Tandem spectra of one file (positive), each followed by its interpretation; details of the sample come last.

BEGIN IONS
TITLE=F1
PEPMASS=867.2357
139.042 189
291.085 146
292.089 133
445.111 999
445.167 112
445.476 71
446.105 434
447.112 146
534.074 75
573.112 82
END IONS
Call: Ion formula probably C40H44NaO20+. This scan alone may not settle the call. (p = 0.77). RT 87 s.
Peaks:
291.085: C15H15O6+
292.089: C22H12O+•
445.167: C18H30NaO11+

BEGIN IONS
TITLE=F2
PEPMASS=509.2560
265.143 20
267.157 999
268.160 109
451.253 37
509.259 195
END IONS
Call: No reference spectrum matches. Formula: undetermined. RT 165 s.

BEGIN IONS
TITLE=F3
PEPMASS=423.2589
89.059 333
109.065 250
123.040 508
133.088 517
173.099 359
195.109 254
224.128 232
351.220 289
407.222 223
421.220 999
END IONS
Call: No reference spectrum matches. Formula: undetermined. Low-mass fragments fit 109.065 C7H9O+. RT 219 s.

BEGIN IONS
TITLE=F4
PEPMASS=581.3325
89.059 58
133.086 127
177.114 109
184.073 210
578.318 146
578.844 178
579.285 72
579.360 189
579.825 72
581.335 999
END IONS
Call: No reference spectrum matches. Formula: undetermined. Low-mass fragments fit 133.086 C6H13O3+, 89.059 C4H9O2+. Often a marker: 133.086 (polyethylene glycol unit), 89.059 (polyethylene glycol unit); isomers are possible. RT 225 s.

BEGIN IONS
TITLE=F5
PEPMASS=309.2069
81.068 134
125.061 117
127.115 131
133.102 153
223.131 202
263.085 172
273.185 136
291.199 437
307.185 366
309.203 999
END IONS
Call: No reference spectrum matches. Formula: undetermined. Mass differences fit 2 H2O to 273.185. RT 233 s.

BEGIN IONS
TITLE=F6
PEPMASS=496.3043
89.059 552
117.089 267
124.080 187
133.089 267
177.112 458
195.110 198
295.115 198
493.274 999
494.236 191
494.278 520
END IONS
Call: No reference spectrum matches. Formula: undetermined. RT 236 s.

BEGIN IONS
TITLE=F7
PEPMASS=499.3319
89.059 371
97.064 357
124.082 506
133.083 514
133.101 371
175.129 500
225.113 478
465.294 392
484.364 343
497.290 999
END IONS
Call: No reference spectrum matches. Formula: undetermined. Low-mass fragments fit 133.101 C10H13+, 89.059 C4H9O2+. Often a marker: 89.059 (polyethylene glycol unit); isomers are possible. RT 254 s.

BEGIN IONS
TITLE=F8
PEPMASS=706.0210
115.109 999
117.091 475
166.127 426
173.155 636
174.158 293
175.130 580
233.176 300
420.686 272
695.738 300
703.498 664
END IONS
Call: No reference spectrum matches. Formula: undetermined. Low-mass fragments fit 117.091 C6H13O2+. RT 549 s.
